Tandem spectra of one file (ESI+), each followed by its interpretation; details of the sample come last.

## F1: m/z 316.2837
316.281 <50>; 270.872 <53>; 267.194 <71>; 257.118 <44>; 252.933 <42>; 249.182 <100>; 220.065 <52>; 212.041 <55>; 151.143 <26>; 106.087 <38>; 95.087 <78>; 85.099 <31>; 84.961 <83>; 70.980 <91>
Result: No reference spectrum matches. No formula scored well. Elutes at 15.1 min.

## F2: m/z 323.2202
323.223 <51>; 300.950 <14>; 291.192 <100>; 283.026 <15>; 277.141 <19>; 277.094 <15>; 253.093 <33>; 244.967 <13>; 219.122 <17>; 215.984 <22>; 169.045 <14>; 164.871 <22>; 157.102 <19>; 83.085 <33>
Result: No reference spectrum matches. No formula scored well. Precursor loses CH4O to 291.192. Elutes at 15.2 min.

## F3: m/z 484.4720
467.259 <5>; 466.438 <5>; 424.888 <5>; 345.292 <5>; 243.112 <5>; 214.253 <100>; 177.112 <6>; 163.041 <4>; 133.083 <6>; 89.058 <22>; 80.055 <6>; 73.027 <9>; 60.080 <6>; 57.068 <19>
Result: Ion formula probably C30H62NO3+. Elutes at 15.2 min.
Peaks:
  214.253: C14H32N+
  73.027: C3H5O2+
  60.080: C3H10N+

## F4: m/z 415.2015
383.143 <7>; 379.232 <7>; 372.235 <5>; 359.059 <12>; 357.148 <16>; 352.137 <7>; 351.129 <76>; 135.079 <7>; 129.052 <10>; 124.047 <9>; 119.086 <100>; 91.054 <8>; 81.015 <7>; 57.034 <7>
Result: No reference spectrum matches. No formula scored well. Elutes at 15.2 min.

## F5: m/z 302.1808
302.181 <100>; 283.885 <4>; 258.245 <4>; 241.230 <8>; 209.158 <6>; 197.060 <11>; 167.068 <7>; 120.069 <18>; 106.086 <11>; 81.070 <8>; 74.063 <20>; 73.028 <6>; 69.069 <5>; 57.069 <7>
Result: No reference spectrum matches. No formula scored well. Elutes at 15.2 min.

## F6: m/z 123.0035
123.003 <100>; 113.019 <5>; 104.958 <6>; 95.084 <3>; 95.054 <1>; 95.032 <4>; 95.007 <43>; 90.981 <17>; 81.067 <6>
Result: Likely inorganic or metal-containing ion. Elutes at 15.2 min.

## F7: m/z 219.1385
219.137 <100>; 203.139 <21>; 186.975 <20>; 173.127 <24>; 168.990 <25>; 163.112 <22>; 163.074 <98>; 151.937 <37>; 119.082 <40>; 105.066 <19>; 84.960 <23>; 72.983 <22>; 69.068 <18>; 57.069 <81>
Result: Ion formula probably C14H19O2+. Elutes at 15.2 min.

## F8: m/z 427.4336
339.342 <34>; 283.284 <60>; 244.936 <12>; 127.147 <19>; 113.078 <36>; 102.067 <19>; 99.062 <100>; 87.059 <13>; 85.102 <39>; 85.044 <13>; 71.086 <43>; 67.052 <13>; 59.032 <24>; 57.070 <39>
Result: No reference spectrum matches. No formula scored well. Elutes at 15.2 min.

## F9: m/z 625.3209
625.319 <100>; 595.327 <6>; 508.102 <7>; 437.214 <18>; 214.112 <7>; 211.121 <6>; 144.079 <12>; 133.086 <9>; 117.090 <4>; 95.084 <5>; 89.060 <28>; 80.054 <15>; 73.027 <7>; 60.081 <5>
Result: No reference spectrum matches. No formula scored well. Elutes at 15.3 min.

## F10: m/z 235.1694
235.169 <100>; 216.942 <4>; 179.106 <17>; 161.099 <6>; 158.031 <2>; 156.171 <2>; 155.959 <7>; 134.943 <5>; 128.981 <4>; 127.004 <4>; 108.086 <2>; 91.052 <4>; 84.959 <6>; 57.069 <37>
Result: C15H23O2+; most likely C15H22O2 as [M+H]+. No structure assigned. Elutes at 15.3 min.
Peaks:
  235.169: precursor
  179.106: C11H15O2+ (loss of C4H8)
  57.069: C4H9+

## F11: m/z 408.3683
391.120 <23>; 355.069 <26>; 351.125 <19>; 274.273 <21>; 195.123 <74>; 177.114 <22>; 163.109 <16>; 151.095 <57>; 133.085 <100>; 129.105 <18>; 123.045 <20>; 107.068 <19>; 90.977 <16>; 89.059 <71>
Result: Ion formula probably C22H50NO5+. Elutes at 15.3 min.

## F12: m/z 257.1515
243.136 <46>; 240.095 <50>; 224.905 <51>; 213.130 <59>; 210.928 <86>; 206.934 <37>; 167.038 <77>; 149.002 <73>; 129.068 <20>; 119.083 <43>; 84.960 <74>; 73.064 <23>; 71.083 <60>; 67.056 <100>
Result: Ion formula C15H22NaO2+; adduct and structure open. This ion alone may not settle the call. Some main peaks are unassigned, so the spectrum may be mixed. Elutes at 15.3 min.

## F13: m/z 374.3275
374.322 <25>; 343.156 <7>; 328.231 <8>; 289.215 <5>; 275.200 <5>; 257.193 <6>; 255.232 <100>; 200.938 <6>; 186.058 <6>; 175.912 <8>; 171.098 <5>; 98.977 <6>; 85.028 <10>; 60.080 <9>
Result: Ion formula probably C21H44NO4+. Elutes at 15.3 min.
Peaks:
  374.322: precursor
  255.232: C16H31O2+
  85.028: C4H5O2+
  60.080: C3H10N+

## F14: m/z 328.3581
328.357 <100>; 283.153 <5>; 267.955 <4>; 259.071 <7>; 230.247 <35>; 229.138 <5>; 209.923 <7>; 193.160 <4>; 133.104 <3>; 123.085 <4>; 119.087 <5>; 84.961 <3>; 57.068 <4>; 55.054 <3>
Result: Ion formula probably C21H46NO+. Elutes at 15.3 min.

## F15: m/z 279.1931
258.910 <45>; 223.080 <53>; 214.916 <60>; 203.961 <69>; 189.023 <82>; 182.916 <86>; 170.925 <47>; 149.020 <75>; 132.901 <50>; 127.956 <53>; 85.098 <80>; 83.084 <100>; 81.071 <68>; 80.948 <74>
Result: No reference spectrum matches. No formula scored well. Elutes at 15.3 min.

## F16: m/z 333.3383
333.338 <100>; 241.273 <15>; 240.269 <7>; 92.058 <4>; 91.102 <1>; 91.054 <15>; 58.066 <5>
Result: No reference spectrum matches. No formula scored well. Elutes at 15.4 min.

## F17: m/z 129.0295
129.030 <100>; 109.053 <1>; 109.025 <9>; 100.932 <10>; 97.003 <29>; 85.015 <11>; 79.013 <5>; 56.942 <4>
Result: Ion formula probably C4H5N2O3+. This scan alone may not settle the call. Elutes at 15.4 min.
Peaks:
  129.030: precursor
  97.003: C3HN2O2+ (loss of CH4O)

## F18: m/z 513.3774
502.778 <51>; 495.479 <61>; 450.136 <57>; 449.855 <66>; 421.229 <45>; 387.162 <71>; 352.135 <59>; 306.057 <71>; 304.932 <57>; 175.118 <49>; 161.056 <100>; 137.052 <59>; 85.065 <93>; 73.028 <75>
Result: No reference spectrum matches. No formula scored well. Elutes at 15.4 min.

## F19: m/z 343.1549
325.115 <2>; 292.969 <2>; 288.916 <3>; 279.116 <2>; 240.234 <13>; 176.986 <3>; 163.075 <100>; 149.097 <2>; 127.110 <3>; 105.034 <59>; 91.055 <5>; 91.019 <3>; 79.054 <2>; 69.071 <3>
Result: [M+H]+ of C20H22O5; best candidate, uncertain: Di(propylene glycol) dibenzoate, CC(COCC(C)OC(=O)c1ccccc1)OC(=O)c1ccccc1. Likely class: Benzene and substituted derivatives. Elutes at 15.5 min.
Candidates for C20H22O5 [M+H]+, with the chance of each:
  58% Di(propylene glycol) dibenzoate, CC(COCC(C)OC(=O)c1ccccc1)OC(=O)c1ccccc1
  11% 2-(2-benzoyloxypropoxy)propyl benzoate, CC(COC(=O)c1ccccc1)OCC(C)OC(=O)c1ccccc1
  10% 3-(3-benzoyloxypropoxy)propyl benzoate, O=C(OCCCOCCCOC(=O)c1ccccc1)c1ccccc1
  9% 2-(1-benzoyloxypropan-2-yloxy)propyl benzoate, CC(COC(=O)c1ccccc1)OC(C)COC(=O)c1ccccc1
  12% something else
Peaks:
  163.075: C10H11O2+
  105.034: C7H5O+
  91.055: C7H7+

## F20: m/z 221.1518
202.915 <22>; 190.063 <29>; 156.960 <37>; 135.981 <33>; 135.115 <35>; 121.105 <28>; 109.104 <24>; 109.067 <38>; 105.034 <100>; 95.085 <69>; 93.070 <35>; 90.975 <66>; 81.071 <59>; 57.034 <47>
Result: Ion formula C12H22NaO2+; adduct and structure open. This ion alone may not settle the call. Elutes at 15.5 min.

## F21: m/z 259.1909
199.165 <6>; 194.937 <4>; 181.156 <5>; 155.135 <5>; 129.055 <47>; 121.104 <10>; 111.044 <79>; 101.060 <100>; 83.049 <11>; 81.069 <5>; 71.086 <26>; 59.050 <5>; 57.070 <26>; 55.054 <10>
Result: [M+H]+ of C14H26O4; probably Mono(2-ethylhexyl) adipate, CCCCC(CC)COC(=O)CCCCC(=O)O or a near isomer. Elutes at 15.5 min.
Candidates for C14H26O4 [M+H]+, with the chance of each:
  39% Mono(2-ethylhexyl) adipate, CCCCC(CC)COC(=O)CCCCC(=O)O
  4% Diisobutyl adipate, CC(C)COC(=O)CCCCC(=O)OCC(C)C
  57% something else
Peaks:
  129.055: C6H9O3+
  111.044: C6H7O2+
  101.060: C5H9O2+
  83.049: C5H7O+
  81.069: C6H9+
  71.086: C5H11+
  59.050: C3H7O+
  57.070: C4H9+
  55.054: C4H7+

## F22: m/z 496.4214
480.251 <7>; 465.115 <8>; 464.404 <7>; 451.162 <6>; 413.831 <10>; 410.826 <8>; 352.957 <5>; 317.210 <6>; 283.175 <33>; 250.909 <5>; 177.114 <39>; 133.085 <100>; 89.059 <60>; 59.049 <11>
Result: Ion formula probably C26H58NO7+. Elutes at 15.5 min.
Peaks:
  283.175: C12H27O7+
  59.049: C3H7O+

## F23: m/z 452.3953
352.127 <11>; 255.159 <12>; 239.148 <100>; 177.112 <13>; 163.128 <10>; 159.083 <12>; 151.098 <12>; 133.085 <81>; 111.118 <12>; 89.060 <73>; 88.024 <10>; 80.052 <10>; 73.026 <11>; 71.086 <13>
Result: Ion formula probably C24H54NO6+. Elutes at 15.5 min.
Candidates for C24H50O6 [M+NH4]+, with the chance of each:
  32% CCCCCCCCCCCCCCOCCOCCOCCOCCOCCO
  68% something else
Peaks:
  239.148: C10H23O6+
  111.118: C8H15+
  71.086: C5H11+

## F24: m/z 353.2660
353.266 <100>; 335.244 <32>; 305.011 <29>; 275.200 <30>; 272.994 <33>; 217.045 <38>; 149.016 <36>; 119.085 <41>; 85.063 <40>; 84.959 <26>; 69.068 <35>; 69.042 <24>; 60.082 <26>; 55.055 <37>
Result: Ion formula probably C19H38NaO4+. This ion alone may not settle the call. Some main peaks are unassigned, so the spectrum may be mixed. Elutes at 15.6 min.

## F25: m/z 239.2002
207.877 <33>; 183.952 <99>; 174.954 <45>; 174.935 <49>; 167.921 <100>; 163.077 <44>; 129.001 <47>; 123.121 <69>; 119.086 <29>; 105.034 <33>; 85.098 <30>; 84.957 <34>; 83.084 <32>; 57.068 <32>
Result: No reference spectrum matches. No formula scored well. Elutes at 15.6 min.

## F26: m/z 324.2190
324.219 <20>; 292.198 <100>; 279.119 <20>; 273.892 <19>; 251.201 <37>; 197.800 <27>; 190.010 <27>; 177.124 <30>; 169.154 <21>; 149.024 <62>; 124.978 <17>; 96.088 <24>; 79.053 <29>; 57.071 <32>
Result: Ion formula probably C18H30NO4+. This scan alone may not settle the call. Some main peaks are unassigned, so the spectrum may be mixed. Elutes at 15.6 min.

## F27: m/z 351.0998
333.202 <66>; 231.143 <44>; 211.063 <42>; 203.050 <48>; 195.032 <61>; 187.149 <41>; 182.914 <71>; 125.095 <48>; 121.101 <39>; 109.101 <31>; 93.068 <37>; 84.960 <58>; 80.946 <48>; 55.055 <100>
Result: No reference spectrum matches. No formula scored well. Elutes at 15.7 min.

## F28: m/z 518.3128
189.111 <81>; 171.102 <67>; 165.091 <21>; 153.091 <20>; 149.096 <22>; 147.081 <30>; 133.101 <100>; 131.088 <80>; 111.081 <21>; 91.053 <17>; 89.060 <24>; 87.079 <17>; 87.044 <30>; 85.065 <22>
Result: Ion formula probably C29H44NO7+. This scan alone may not settle the call. Elutes at 15.7 min.
Peaks:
  189.111: C9H17O4+
  171.102: C9H15O3+
  165.091: C10H13O2+
  153.091: C9H13O2+
  149.096: C10H13O+
  147.081: C10H11O+
  133.101: C10H13+
  111.081: C7H11O+
  91.053: C7H7+
  87.079: C5H11O+
  87.044: C4H7O2+
  85.065: C5H9O+

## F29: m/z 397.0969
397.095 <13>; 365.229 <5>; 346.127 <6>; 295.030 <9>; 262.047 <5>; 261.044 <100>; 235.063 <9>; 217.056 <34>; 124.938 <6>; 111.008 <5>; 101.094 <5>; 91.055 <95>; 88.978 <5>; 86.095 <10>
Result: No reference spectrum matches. No formula scored well. Elutes at 15.7 min.

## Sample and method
Acquired on: 6545 Q-TOF LC/MS
Run type: pooled QC
Project: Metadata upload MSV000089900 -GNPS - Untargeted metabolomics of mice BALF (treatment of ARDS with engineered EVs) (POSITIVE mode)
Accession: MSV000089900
